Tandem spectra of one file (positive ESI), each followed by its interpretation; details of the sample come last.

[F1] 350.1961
#1 '350.1956': 100 (C19H28NO5+ (precursor))
#2 '322.9164': 1
#3 '308.9019': 1
#4 '294.1372': 1
#5 '251.1105': 3
#6 '250.1674': 2
#7 '250.1069': 60 (C13H16NO4+ (loss of C6H12O))
#8 '250.0460': 2
#9 '218.8685': 2
#10 '210.0759': 17 (C10H12NO4+ (loss of C9H16O))
#11 '194.0540': 1
#12 '193.0895': 2
#13 '193.0492': 51 (C10H9O4+ (loss of C9H19NO))
#14 '149.0221': 5
#15 '123.1166': 5 (C9H15+)
#16 '90.9762': 2
#17 '85.0647': 6 (C5H9O+)
#18 '84.0804': 2
#19 '81.0698': 2
#20 '57.0701': 2
Best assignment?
Ion C19H28NO5+, likely [M+H]+ of C19H27NO5; structure open. Confidence 0.83. Observed at 351 s.

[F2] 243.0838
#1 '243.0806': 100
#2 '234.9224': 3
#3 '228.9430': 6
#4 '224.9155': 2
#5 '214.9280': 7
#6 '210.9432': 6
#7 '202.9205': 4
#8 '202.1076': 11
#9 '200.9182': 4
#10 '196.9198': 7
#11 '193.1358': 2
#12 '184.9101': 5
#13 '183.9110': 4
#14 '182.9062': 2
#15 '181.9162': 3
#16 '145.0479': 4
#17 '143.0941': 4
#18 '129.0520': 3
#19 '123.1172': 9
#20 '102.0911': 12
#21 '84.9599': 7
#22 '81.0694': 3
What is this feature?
No annotation. Observed at 352 s.

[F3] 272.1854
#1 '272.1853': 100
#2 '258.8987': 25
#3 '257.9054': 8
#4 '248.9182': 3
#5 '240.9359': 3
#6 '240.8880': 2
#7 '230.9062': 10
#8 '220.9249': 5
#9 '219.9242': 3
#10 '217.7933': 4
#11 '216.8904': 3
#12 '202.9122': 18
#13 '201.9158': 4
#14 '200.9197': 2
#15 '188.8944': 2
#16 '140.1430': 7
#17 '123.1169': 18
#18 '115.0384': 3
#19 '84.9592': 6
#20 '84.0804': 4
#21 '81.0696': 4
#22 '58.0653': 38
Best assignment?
Ion C14H26NO4+, likely [M+H]+ of C14H25NO4; structure open. Observed at 355 s.

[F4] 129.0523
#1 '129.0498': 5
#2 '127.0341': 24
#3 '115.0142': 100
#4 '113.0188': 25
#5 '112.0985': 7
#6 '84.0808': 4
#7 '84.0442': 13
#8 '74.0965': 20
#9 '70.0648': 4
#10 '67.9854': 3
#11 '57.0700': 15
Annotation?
Reads as magnesium adduct ion (MgC6H10Na+). Confidence 0.62. Observed at 356 s.

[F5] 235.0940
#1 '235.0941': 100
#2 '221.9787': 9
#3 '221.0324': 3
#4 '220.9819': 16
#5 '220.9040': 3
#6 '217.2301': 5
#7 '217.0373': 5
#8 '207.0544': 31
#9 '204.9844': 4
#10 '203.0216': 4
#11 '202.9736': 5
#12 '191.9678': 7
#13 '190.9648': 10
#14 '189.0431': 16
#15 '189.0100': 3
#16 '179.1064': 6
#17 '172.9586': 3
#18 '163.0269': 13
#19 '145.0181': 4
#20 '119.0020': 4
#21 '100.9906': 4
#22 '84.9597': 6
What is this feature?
Best ion formula, uncertain: C11H16NaO4+. This spectrum alone may not be enough to confirm it. Observed at 357 s.

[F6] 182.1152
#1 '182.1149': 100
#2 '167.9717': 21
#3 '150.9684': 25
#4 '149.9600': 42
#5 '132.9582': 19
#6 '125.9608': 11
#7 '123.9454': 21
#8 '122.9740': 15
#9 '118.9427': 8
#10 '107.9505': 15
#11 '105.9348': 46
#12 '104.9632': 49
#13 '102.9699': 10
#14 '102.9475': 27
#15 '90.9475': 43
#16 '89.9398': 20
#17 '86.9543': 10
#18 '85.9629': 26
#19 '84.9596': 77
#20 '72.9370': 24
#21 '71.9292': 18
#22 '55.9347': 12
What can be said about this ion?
Ion formula C8H17NNaO2+; adduct and structure open. This ion alone may not settle the call. Much of the strong signal is not assigned to this ion. Observed at 357 s.

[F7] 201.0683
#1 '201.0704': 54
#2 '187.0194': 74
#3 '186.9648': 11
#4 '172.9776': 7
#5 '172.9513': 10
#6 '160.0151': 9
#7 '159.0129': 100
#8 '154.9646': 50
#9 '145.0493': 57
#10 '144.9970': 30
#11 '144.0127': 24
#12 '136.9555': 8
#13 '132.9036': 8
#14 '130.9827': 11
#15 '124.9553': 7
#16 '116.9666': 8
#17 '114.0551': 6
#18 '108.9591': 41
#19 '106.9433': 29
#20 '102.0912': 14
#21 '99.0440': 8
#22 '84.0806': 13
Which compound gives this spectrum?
No annotation. Observed at 358 s.

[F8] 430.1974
#1 '416.8532': 2
#2 '412.1874': 10 (C22H26N3O5+ (loss of H2O))
#3 '331.1938': 2
#4 '311.1391': 12 (C18H19N2O3+ (loss of C4H9NO3))
#5 '284.1523': 3
#6 '283.1431': 60 (C17H19N2O2+ (loss of C5H9NO4))
#7 '265.1187': 11 (C13H17N2O4+ (loss of C9H11NO2))
#8 '242.1509': 3
#9 '137.0798': 3
#10 '136.0996': 4
#11 '136.0757': 100 (C8H10NO+)
#12 '120.1009': 3
#13 '120.0808': 81 (C8H10N+)
#14 '101.0720': 3
Annotation?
Tentatively Phe-Tyr-Thr, CC(O)C(NC(=O)C(Cc1ccc(O)cc1)NC(=O)C(N)Cc1ccccc1)C(=O)O or a related isomer (C22H27N3O6, [M+H]+). Confidence 0.52. Observed at 358 s.
Structure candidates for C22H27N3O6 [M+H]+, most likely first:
  0.14 Phe-Tyr-Thr, CC(O)C(NC(=O)C(Cc1ccc(O)cc1)NC(=O)C(N)Cc1ccccc1)C(=O)O
  0.04 Tyr-Phe-Thr, CC(O)C(NC(=O)C(Cc1ccccc1)NC(=O)C(N)Cc1ccc(O)cc1)C(=O)O
  0.82 not listed

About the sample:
Organism or sample type: Mus musculus
Mass spectrometer: Q Exactive HF
Study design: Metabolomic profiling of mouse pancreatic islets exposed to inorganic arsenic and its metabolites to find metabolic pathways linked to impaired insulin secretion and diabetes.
Material: pancreatic islets
Data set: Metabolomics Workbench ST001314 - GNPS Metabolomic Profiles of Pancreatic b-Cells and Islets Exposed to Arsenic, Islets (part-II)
